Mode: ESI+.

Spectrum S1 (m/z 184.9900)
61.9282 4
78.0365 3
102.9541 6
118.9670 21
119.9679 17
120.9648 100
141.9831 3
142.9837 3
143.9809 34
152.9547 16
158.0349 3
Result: Likely inorganic or metal-containing ion. tR 9.3 min.

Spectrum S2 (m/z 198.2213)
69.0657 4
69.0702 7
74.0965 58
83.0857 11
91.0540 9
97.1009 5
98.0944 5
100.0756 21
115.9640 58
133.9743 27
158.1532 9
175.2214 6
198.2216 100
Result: Ion formula probably C13H28N+. tR 9.3 min.

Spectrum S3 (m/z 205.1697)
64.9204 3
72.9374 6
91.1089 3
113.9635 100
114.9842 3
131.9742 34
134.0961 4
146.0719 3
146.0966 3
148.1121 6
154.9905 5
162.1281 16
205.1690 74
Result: Ion formula C13H21N2+; adduct and structure open. A better scan would help confirm this. tR 9.4 min.

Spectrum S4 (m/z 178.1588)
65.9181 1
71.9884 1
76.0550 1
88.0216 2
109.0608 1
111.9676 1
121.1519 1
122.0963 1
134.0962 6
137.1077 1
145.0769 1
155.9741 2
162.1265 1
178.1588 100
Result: C12H20N+; most likely C12H19N as [M+H]+. No structure assigned. tR 9.4 min.

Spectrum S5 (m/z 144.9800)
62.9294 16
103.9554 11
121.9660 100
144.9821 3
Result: Likely inorganic or metal-containing ion. A better scan would help confirm this. tR 9.5 min.

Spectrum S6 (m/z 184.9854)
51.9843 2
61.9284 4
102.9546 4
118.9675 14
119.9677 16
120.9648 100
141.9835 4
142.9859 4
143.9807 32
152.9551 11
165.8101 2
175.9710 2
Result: Likely inorganic or metal-containing ion. tR 9.5 min.

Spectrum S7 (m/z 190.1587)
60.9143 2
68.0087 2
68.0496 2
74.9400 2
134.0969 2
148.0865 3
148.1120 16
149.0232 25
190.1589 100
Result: Ion formula C13H20N+; adduct and structure open. tR 9.5 min.

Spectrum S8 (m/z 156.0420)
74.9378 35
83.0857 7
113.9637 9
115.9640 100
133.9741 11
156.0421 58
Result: Likely inorganic or metal-containing ion. A better scan would help confirm this. tR 9.5 min.

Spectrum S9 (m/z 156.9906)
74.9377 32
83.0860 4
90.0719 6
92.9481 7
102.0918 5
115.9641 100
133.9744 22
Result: Likely inorganic or metal-containing ion. tR 9.6 min.

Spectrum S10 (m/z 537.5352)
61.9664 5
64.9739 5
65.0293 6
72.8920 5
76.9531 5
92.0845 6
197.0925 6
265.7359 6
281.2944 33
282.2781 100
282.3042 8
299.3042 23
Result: Likely N-[2-(hexadecanoylamino)ethyl]hexadecanamide, CCCCCCCCCCCCCCCC(=O)NCCNC(=O)CCCCCCCCCCCCCCC or a close isomer (C34H68N2O2, [M+H]+). Class: Fatty Acyls. tR 9.6 min.
Chance of each structure for C34H68N2O2 [M+H]+: 71% N-[2-(hexadecanoylamino)ethyl]hexadecanamide, CCCCCCCCCCCCCCCC(=O)NCCNC(=O)CCCCCCCCCCCCCCC | 4% 2-hexyl-N-[2-(2-hexyldecanoylamino)ethyl]decanamide, CCCCCCCCC(CCCCCC)C(=O)NCCNC(=O)C(CCCCCC)CCCCCCCC | 25% none of these
Peaks: 299.3042 = C18H39N2O+ | 282.2781 = C18H36NO+ | 281.2944 = C18H37N2+

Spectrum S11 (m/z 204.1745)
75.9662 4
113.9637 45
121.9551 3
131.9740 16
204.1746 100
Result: Ion formula probably C14H22N+. A better scan would help confirm this. tR 9.6 min.

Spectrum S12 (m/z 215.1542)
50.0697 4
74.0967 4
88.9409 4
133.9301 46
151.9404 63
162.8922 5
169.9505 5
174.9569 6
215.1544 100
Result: Ion formula probably C14H19N2+. This ion alone may not settle the call. tR 9.6 min.

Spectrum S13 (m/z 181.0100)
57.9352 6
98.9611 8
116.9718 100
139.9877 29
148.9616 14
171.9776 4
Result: Likely inorganic or metal-containing ion. tR 9.7 min.

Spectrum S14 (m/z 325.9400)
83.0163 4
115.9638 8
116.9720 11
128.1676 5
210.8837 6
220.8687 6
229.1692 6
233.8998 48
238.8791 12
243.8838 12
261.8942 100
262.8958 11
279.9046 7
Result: Likely inorganic or metal-containing ion. tR 9.7 min.

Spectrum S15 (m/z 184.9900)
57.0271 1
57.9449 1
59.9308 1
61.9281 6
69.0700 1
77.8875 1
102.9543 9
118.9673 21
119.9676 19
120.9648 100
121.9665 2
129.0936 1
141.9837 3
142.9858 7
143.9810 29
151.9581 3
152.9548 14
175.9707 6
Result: Likely inorganic or metal-containing ion. tR 9.7 min.

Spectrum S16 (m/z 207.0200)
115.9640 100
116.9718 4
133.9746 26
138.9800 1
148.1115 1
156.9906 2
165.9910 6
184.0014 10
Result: Likely inorganic or metal-containing ion. A better scan would help confirm this. tR 9.7 min.

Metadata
Organism: Rattus
Acquired on: Q Exactive
Preparation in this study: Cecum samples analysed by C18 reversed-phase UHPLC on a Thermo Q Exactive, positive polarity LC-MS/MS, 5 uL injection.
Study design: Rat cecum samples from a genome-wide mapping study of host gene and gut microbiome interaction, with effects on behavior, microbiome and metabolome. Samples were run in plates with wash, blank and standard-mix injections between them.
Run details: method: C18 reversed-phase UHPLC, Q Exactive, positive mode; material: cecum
Title: SEED - Rat Cecum
Accession: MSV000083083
